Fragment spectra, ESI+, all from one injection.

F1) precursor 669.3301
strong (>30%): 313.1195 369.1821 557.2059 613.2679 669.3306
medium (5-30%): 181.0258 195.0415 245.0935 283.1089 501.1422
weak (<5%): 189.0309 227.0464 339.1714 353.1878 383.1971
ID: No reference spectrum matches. Candidate ion formulas, none certain: C34H55O9P2+ (100% of fragment height). Losses from the precursor: C4H8 to 613.2679. Eluted at 9.0 min.

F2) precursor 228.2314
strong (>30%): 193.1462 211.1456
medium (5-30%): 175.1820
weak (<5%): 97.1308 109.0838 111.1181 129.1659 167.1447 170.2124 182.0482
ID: The ion is C14H30NO+. A better scan would help confirm this. Some main peaks are unassigned, so the spectrum may be mixed. Eluted at 9.2 min.

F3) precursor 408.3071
strong (>30%): 248.1616 [C13H23NNaO2+] 249.1650 250.1778 [C13H25NNaO2+] 266.1725 [C13H25NNaO3+] 267.1756
medium (5-30%): 94.0257 [C3H5NNaO+] 108.0418 [C4H7NNaO+] 122.0567 [C5H9NNaO+] 136.0730 [C6H11NNaO+] 150.0885 [C7H13NNaO+] 164.1041 [C8H15NNaO+] 178.1205 [C9H17NNaO+] 192.1358 [C10H19NNaO+] 206.1516 [C11H21NNaO+] 221.1750 [C11H25O4+] 268.1777 390.2975 [C22H41NNaO3+]
weak (<5%): 128.0294 137.0802 165.1116 165.8669 169.0276 222.0243 243.9432 347.8612
ID: Tentative composition C22H43NNaO4+. Another ion of the same compound would help confirm this. Eluted at 9.8 min.

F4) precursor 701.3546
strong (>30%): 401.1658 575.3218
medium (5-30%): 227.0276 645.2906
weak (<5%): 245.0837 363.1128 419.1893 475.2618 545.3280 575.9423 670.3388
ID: Tentative composition C35H59O10P2+. A better scan would help confirm this. Eluted at 8.9 min.

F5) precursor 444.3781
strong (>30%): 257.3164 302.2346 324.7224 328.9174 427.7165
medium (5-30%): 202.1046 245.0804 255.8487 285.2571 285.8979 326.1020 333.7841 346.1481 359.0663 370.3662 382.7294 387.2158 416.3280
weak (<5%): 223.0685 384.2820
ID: Tentative composition C24H50N3O4+. A better scan would help confirm this. Some main peaks are unassigned, so the spectrum may be mixed. Eluted at 9.8 min.

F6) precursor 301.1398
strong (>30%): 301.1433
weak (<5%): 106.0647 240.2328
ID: The ion is C16H22NaO4+. Another ion of the same compound would help confirm this. Eluted at 9.2 min.

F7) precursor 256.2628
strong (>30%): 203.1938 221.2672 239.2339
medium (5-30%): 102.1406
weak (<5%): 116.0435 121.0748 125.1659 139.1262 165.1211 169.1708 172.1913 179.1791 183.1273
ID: Tentative composition C16H34NO+. Eluted at 9.6 min.

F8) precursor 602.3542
strong (>30%): 602.3558 [precursor]
medium (5-30%): 166.0222 [C4H5N3NaO3+] 219.1741 [C15H23O+ (*Cc1cc(C(C)(C)C)c(O)c(C(C)(C)C)c1)] 384.1891 [C19H27N3NaO4+]
weak (<5%): 241.1563 [C15H22NaO+]
ID: Likely Cn1c(=O)n(Cc2cc(C(C)(C)C)c(O)c(C(C)(C)C)c2)c(=O)n(Cc2cc(C(C)(C)C)c(O)c(C(C)(C)C)c2)c1=O (C34H49N3O5, [M+Na]+). Class: Benzene and substituted derivatives. Eluted at 9.3 min.
Structure candidates for C34H49N3O5 [M+Na]+, most likely first: Cn1c(=O)n(Cc2cc(C(C)(C)C)c(O)c(C(C)(C)C)c2)c(=O)n(Cc2cc(C(C)(C)C)c(O)c(C(C)(C)C)c2)c1=O (77%); not listed (23%)

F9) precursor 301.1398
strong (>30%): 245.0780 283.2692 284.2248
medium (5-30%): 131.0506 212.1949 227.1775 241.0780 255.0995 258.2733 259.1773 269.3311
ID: Tentative composition C16H22NaO4+. Eluted at 9.7 min.

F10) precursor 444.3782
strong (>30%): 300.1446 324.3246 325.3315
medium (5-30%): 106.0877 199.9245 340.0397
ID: Tentative composition C24H50N3O4+. A better scan would help confirm this. Eluted at 9.7 min.

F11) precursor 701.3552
strong (>30%): 245.0934 [C11H18O4P+] 401.2082 [C20H34O6P+]
medium (5-30%): 189.0309 [C7H10O4P+] 241.0622 [C11H14O4P+]
weak (<5%): 301.1559 371.1974
ID: Tentative composition C35H59O10P2+. Eluted at 8.7 min.

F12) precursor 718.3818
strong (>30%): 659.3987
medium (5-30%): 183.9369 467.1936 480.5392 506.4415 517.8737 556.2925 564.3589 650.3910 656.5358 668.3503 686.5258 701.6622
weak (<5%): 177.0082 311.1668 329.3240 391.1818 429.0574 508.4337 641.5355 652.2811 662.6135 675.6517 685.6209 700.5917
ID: Tentative composition C35H62NO10P2+. Another ion of the same compound would help confirm this. Some main peaks are unassigned, so the spectrum may be mixed. Eluted at 8.5 min.

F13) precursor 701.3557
strong (>30%): 245.0936 [C11H18O4P+] 401.2084 [C20H34O6P+]
medium (5-30%): 127.0153 [C2H8O4P+] 189.0310 [C7H10O4P+] 227.0679 [C7H16O6P+] 241.0623 [C11H14O4P+] 363.1717 [C20H28O4P+] 575.3495 [C33H52O6P+]
weak (<5%): 197.0573 [C6H14O5P+] 301.1560 307.1093 345.1457 359.1411 371.1976 419.2343 701.3599 [precursor]
ID: Tentative composition C35H59O10P2+. Eluted at 9.0 min.

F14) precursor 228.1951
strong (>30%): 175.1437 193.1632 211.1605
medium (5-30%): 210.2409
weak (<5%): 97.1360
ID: Tentative composition C13H26NO2+. A better scan would help confirm this. Some main peaks are unassigned, so the spectrum may be mixed. Eluted at 9.9 min.

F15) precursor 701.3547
strong (>30%): 245.0935 [C11H18O4P+] 401.2083 [C20H34O6P+]
medium (5-30%): 189.0309 [C7H10O4P+] 241.0623 [C11H14O4P+]
weak (<5%): 301.1560 345.1461
ID: Tentative composition C35H59O10P2+. Eluted at 8.6 min.

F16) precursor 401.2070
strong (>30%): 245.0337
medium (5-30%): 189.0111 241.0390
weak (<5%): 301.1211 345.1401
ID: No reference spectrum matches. Formula: undetermined. Eluted at 8.6 min.

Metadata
Mass spectrometer: LTQ Velos ETD
Preparation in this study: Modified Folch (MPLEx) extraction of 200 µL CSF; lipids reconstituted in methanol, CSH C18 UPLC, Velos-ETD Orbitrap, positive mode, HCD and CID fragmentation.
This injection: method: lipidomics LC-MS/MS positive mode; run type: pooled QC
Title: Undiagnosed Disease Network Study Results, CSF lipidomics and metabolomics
